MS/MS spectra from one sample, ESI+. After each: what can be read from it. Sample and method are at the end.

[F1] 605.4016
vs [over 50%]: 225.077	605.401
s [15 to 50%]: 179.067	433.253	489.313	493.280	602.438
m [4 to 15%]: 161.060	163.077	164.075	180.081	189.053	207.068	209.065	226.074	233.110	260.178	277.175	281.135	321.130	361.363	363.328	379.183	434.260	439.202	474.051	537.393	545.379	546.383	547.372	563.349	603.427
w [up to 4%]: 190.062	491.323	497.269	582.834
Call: Tentative composition C33H58NaO8+. Eluted at 7.3 min.
Peak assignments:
161.060 = C10H9O2+
163.077 = C10H11O2+
179.067 = C8H12NaO3+
209.065 = C7H13O7+
225.077 = C11H13O5+
277.175 = C15H26NaO3+
363.328 = C24H43O2+
433.253 = C23H38NaO6+
489.313 = C27H46NaO6+
493.280 = C25H42NaO8+
545.379 = C31H54NaO6+
563.349 = C30H52NaO8+
605.401 = C33H58NaO8+ (precursor)

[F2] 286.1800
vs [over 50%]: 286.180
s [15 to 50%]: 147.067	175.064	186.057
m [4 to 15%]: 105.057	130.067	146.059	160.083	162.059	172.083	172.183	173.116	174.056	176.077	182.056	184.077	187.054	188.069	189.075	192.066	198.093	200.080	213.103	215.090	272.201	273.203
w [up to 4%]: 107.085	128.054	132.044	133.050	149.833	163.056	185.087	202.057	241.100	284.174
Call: Ion C18H24NO2+, likely [M+H]+ of C18H23NO2; structure open. Eluted at 6.3 min.
Peak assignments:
107.085 = C8H11+
130.067 = C9H8N+
132.044 = C8H6NO+
146.059 = C9H8NO+
174.056 = C10H8NO2+
184.077 = C12H10NO+
186.057 = C11H8NO2+
188.069 = C11H10NO2+
198.093 = C13H12NO+
Ranked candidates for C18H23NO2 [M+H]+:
1-hydroxy-2-(non-1-en-1-yl)quinolin-4-one, CCCCCCCC=Cc1cc(=O)c2ccccc2n1O (0.21)
3-(3-cyclohexylpropyl)-4-hydroxy-1H-quinolin-2-one, O=c1[nH]c2ccccc2c(O)c1CCCC1CCCCC1 (0.09)
1-hydroxy-2-[(E)-non-2-enyl]quinolin-4-one, CCCCCCC=CCc1cc(=O)c2ccccc2n1O (0.07)
something else (0.63)

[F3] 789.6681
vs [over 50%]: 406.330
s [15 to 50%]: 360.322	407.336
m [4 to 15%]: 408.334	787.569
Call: Tentative composition C46H90N2NaO6+. Eluted at 6.6 min.

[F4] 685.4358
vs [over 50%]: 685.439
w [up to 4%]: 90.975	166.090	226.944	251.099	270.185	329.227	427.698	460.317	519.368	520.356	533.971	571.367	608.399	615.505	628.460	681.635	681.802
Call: The ion is C42H63NaO4P+. This ion alone may not settle the call. Eluted at 7.3 min.

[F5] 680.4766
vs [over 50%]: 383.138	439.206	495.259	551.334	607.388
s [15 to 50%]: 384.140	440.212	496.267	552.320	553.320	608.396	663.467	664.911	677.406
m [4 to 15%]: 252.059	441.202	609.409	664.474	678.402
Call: The ion is C42H67NO4P+. Class: Organic phosphoric acids and derivatives. Eluted at 7.3 min.
Peak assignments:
383.138 = C22H24O4P+
384.140 = C21H23NO4P+
439.206 = C26H32O4P+
496.267 = C29H39NO4P+
551.334 = C34H48O4P+
552.320 = C33H47NO4P+
607.388 = C38H56O4P+
609.409 = C38H58O4P+

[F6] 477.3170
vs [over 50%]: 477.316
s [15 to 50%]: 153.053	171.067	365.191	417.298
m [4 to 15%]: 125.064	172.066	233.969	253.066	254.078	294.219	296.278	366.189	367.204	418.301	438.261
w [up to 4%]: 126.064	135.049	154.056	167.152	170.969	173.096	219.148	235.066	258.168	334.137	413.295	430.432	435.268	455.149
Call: Ion C26H46NaO6+, likely [M+Na]+ of C26H46O6; structure open. Eluted at 6.9 min.
Peak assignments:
171.067 = C8H11O4+
365.191 = C18H30NaO6+
417.298 = C24H42NaO4+
435.268 = C23H40NaO6+
477.316 = C26H46NaO6+ (precursor)
Ranked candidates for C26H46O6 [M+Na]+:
CCCCC(CC)COC(=O)C1CCC(OC(C)=O)CC1C(=O)OCC(CC)CCCC (in silico) (0.06)
CCCCC(CC)COC(=O)C1CC(OC(C)=O)CC(C(=O)OCC(CC)CCCC)C1 (in silico) (0.04)
something else (0.90)

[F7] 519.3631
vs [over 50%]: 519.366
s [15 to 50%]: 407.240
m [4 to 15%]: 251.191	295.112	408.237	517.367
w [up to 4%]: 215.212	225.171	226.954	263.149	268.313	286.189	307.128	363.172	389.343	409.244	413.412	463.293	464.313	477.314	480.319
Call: Tentative composition C29H52NaO6+. A better scan would help confirm this. Eluted at 7.4 min.
Peak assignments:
263.149 = C12H23O6+
295.112 = C13H20NaO6+
407.240 = C21H36NaO6+
477.314 = C26H46NaO6+
519.366 = C29H52NaO6+ (precursor)

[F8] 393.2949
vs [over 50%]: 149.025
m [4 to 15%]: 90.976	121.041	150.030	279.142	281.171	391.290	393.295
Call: Tentative composition C22H42NaO4+. A better scan would help confirm this. Much of the strong signal is not assigned to this ion. Eluted at 7.0 min.

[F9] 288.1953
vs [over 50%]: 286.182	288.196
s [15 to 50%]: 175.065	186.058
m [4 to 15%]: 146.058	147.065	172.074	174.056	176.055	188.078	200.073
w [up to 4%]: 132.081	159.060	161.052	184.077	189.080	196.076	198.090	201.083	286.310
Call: Tentative composition C18H26NO2+. A better scan would help confirm this. Eluted at 6.9 min.

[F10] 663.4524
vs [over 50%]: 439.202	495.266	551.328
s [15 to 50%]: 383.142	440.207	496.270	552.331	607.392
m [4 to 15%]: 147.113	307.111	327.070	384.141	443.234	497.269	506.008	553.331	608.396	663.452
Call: [M+H]+ of C42H63O4P, probably Tris(2,4-di-tert-butylphenyl)phosphate, CC(C)(C)c1ccc(OP(=O)(Oc2ccc(C(C)(C)C)cc2C(C)(C)C)Oc2ccc(C(C)(C)C)cc2C(C)(C)C)c(C(C)(C)C)c1. Class: Organic phosphoric acids and derivatives. Eluted at 7.1 min.
Peak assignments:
383.142 = C22H24O4P+
439.202 = C26H32O4P+
443.234 = C26H36O4P+
495.266 = C30H40O4P+
551.328 = C34H48O4P+
607.392 = C38H56O4P+
663.452 = C42H64O4P+ (precursor)
Ranked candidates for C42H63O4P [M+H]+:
Tris(2,4-di-tert-butylphenyl)phosphate, CC(C)(C)c1ccc(OP(=O)(Oc2ccc(C(C)(C)C)cc2C(C)(C)C)Oc2ccc(C(C)(C)C)cc2C(C)(C)C)c(C(C)(C)C)c1 (0.83)
something else (0.17)

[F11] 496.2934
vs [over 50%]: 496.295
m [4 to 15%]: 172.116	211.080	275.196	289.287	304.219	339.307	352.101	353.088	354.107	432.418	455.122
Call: Tentative composition C28H44NNaO3P+. This ion alone may not settle the call. Eluted at 6.5 min.

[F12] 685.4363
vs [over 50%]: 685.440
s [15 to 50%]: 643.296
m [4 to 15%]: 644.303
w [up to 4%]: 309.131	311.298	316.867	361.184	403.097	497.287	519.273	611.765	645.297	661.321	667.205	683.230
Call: The ion is C42H63NaO4P+. This ion alone may not settle the call. Eluted at 7.0 min.

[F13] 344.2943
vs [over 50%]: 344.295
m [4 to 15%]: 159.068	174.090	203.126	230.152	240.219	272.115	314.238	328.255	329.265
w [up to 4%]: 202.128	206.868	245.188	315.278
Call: Tentative composition C23H38NO+. A better scan would help confirm this. Eluted at 7.3 min.

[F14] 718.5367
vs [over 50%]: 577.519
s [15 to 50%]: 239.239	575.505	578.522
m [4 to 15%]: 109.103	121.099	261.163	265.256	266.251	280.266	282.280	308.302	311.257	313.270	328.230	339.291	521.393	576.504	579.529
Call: Tentative composition C39H77NO8P+. A better scan would help confirm this. Eluted at 6.4 min.
Peak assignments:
109.103 = C8H13+
239.239 = C16H31O+
266.251 = C17H32NO+
280.266 = C18H34NO+
282.280 = C18H36NO+
311.257 = C19H35O3+
313.270 = C19H37O3+
328.230 = C21H30NO2+
339.291 = C21H39O3+
521.393 = C28H58O6P+
575.505 = C37H67O4+
577.519 = C37H69O4+

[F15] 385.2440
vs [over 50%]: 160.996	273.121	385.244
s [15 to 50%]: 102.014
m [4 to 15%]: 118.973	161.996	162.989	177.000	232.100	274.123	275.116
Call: Ion C19H37N4S2+, likely [M+H]+ of C19H36N4S2; structure open. Eluted at 7.2 min.
Peak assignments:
118.973 = C2H3N2S2+
273.121 = C11H21N4S2+
385.244 = C19H37N4S2+ (precursor)
Ranked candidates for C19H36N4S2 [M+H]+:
4,6-bis(octylsulfanyl)-1,3,5-triazin-2-amine, CCCCCCCCSc1nc(N)nc(SCCCCCCCC)n1 (0.23)
6-(dioctylamino)-1H-1,3,5-triazine-2,4-dithione, CCCCCCCCN(CCCCCCCC)c1nc(=S)[nH]c(=S)[nH]1 (0.09)
CCCCC(CC)CSc1nc(N)nc(SCC(CC)CCCC)n1 (in silico) (0.07)
6-[bis(2-ethylhexyl)amino]-1H-1,3,5-triazine-2,4-dithione, CCCCC(CC)CN(CC(CC)CCCC)c1nc(=S)[nH]c(=S)[nH]1 (0.03)
something else (0.58)

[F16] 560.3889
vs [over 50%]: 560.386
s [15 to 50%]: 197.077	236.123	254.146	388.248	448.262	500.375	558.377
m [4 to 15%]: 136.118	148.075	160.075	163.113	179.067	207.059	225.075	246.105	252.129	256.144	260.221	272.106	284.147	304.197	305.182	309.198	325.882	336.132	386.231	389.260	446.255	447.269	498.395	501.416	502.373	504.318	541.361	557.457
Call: Tentative composition C31H55NNaO6+. A better scan would help confirm this. Eluted at 6.9 min.
Peak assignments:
163.113 = C11H15O+
179.067 = C8H12NaO3+
197.077 = C8H14NaO4+
236.123 = C11H19NNaO3+
260.221 = C14H30NO3+
386.231 = C21H33NNaO4+
388.248 = C21H35NNaO4+
446.255 = C23H37NNaO6+
447.269 = C24H40NaO6+
448.262 = C23H39NNaO6+
498.395 = C30H53NNaO3+
560.386 = C31H55NNaO6+ (precursor)

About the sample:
Species: Pseudomonas aeruginosa
MS platform: microTOF LC
Strain: PA14
Extract: ethyl acetate/methanol
Genotype: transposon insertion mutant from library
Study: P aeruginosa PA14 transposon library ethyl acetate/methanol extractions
